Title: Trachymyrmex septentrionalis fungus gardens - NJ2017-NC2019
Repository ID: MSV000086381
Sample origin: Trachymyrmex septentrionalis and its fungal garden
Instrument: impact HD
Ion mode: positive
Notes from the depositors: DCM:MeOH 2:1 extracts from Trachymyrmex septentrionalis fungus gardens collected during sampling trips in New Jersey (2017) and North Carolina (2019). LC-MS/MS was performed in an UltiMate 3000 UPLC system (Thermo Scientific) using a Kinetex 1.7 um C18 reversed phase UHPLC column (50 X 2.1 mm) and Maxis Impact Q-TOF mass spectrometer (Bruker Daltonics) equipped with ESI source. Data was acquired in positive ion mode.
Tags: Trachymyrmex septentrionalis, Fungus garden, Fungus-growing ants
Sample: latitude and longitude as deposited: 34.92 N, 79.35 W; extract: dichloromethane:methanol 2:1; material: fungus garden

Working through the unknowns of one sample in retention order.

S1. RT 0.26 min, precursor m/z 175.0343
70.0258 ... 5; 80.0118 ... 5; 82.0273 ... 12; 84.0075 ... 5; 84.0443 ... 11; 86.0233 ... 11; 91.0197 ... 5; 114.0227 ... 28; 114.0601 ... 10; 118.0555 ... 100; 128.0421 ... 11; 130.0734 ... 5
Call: Small ions: 86.0233 C3H4NO2+, 84.0075 C3H2NO2+.

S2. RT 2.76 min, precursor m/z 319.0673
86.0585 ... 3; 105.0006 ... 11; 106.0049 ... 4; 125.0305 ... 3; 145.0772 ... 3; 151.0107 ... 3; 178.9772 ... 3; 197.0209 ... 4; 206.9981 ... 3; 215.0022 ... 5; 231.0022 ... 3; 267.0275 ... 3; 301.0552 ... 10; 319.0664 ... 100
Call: Mass differences fit H2O to 301.0552.

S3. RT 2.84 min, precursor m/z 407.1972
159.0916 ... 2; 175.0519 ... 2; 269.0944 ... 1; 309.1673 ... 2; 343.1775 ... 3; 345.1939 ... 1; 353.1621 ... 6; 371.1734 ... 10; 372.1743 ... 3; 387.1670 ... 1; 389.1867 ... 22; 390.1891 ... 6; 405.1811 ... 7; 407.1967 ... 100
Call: Mass differences fit H2O to 389.1867. Small ions: 159.0916 C10H11N2+. Tentative formulas, best first: C21H28FN2O5+ (56% of fragment height).

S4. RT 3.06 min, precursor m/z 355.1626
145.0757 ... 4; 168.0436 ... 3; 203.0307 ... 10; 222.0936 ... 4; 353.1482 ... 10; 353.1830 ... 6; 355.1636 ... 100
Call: Tentative composition C18H24N2NaO4+. A better scan would help confirm this.

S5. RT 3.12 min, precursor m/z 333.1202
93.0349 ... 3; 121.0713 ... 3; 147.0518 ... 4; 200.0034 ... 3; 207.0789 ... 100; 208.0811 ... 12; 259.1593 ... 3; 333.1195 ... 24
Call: Tentative formulas, best first: C15H17N4O5+ (44% of fragment height).

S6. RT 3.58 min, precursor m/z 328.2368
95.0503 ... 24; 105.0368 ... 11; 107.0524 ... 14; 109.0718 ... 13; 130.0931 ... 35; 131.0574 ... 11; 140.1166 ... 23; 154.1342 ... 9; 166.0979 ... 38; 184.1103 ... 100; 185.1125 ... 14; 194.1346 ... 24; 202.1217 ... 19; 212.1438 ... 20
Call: Small ions: 166.0979 C8H12N3O+, 154.1342 C8H16N3+.

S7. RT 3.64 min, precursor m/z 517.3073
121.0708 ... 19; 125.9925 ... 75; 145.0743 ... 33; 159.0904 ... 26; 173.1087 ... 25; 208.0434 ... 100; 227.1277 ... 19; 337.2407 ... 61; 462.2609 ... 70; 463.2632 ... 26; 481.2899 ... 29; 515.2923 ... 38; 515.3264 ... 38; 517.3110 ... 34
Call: No annotation.

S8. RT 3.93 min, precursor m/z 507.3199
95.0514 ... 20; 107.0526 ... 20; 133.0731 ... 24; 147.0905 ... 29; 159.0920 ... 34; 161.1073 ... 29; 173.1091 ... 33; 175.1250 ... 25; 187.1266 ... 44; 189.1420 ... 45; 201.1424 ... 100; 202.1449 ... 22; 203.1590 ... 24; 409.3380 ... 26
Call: Small ions: 161.1073 C10H13N2+, 159.0920 C10H11N2+. Often a marker: 159.0920 (tryptophan immonium); isomers are possible.

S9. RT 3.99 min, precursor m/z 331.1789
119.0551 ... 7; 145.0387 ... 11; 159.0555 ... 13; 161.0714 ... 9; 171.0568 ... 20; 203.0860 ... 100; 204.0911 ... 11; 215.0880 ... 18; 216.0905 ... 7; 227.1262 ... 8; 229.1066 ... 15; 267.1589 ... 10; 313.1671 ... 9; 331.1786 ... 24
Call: Tentative formulas, best first: C15H28N2O4P+ (60% of fragment height). If right, neutral C15H27N2O4P, [M+H]+. Under C15H28N2O4P+: fragments: 313.1671 C15H26N2O3P+, 161.0714 C9H9N2O+, 159.0555 C9H7N2O+, 145.0387 C8H5N2O+.

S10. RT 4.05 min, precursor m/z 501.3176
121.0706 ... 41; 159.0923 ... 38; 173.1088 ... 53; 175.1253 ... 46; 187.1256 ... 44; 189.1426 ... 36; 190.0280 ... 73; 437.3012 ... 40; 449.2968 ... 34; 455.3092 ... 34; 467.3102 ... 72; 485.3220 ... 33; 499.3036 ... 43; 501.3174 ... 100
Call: Mass differences fit CH2O2 + H2O to 437.3012.

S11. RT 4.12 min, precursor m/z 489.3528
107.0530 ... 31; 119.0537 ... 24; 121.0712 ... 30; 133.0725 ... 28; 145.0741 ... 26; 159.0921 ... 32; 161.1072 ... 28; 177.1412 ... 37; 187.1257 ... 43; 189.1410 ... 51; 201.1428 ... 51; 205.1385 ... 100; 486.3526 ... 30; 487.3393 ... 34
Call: Small ions: 161.1072 C10H13N2+, 159.0921 C10H11N2+. Often a marker: 159.0921 (tryptophan immonium); isomers are possible.

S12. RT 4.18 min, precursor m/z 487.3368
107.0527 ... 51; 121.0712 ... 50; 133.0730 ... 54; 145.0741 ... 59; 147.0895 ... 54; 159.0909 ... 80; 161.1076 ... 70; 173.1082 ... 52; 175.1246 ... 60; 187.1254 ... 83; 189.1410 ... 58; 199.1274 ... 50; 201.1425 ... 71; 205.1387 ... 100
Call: Small ions: 161.1076 C10H13N2+.

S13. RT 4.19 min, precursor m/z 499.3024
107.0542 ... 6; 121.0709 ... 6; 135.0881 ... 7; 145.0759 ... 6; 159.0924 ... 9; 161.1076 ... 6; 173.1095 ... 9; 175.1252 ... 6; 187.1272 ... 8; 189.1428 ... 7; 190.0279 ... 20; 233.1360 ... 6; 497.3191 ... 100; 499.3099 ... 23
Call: Small ions: 161.1076 C10H13N2+, 145.0759 C9H9N2+.

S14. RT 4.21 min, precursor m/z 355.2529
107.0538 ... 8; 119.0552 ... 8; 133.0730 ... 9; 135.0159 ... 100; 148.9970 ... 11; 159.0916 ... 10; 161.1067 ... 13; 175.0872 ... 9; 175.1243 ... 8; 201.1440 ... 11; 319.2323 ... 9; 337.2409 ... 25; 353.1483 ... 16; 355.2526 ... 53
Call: Mass differences fit H2O to 337.2409.

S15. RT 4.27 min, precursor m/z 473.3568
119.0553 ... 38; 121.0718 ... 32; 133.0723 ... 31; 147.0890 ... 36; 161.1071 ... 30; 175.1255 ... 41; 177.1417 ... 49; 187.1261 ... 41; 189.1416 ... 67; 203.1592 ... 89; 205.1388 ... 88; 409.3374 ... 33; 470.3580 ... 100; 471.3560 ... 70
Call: Small ions: 161.1071 C10H13N2+.
